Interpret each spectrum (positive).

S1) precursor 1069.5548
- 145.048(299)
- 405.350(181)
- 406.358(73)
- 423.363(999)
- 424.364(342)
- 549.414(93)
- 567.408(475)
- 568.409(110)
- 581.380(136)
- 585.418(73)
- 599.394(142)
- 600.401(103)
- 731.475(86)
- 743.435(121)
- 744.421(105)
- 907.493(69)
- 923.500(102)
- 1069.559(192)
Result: [M+H]+ of C54H84O21; a weak lead is Soyasaponin bg, CC1=C(O)C(=O)CC(OC2CC(C)(C)CC3C4=CCC5C6(C)CCC(OC7OC(C(=O)O)C(O)C(O)C7OC7OC(CO)C(O)C(O)C7OC7OC(C)C(O)C(O)C7O)C(C)(CO)C6CCC5(C)C4(C)CCC23C)O1 or something close to it. Retention 3.8 min.
Ranked candidates for C54H84O21 [M+H]+: Soyasaponin bg, CC1=C(O)C(=O)CC(OC2CC(C)(C)CC3C4=CCC5C6(C)CCC(OC7OC(C(=O)O)C(O)C(O)C7OC7OC(CO)C(O)C(O)C7OC7OC(C)C(O)C(O)C7O)C(C)(CO)C6CCC5(C)C4(C)CCC23C)O1 0.58; none of these 0.42

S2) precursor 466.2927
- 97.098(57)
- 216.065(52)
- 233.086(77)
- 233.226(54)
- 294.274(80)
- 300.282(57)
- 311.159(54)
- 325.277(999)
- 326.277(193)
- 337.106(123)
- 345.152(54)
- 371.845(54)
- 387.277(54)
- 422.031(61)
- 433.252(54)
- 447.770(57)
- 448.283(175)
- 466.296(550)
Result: Composition C22H45NO7P+; not identified further. Some main peaks are unassigned, so the spectrum may be mixed. Retention 4.3 min.

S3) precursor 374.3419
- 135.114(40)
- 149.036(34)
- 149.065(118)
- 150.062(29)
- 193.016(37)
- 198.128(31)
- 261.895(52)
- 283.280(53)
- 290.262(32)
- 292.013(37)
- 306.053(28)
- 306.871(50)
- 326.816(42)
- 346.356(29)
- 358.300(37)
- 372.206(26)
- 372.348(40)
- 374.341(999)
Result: Best ion formula, uncertain: C23H45NNaO+. This ion alone may not settle the call. Retention 6.1 min.

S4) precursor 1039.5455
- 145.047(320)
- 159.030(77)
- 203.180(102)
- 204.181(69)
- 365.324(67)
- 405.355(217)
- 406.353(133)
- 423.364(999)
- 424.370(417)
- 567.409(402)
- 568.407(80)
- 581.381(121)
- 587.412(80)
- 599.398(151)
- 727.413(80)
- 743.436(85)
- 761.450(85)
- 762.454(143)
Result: [M+H]+ of C53H82O20; probably 3-Rha(1-2)Ara(1-2)GluA-22-DDMP Soyasaponenol B (NMR), CC1=C(O)C(=O)CC(OC2CC(C)(C)CC3C4=CCC5C6(C)CCC(OC7OC(C(=O)O)C(O)C(O)C7OC7OCC(O)C(O)C7OC7OC(C)C(O)C(O)C7O)C(C)(CO)C6CCC5(C)C4(C)CCC23C)O1 or a near isomer. Retention 3.9 min.
Ranked candidates for C53H82O20 [M+H]+: 3-Rha(1-2)Ara(1-2)GluA-22-DDMP Soyasaponenol B (NMR), CC1=C(O)C(=O)CC(OC2CC(C)(C)CC3C4=CCC5C6(C)CCC(OC7OC(C(=O)O)C(O)C(O)C7OC7OCC(O)C(O)C7OC7OC(C)C(O)C(O)C7O)C(C)(CO)C6CCC5(C)C4(C)CCC23C)O1 0.85; none of these 0.15

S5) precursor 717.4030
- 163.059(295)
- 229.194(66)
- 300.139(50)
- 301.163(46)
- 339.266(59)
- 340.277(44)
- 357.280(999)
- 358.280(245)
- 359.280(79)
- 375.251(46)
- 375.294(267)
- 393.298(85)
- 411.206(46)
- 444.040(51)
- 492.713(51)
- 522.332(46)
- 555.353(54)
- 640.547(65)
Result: Best ion formula, uncertain: C36H61O14+. Retention 3.5 min.

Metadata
Organism: Homo sapiens
MS platform: maXis
Sample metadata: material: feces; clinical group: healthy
Data set: DrugMetabolism
Tags: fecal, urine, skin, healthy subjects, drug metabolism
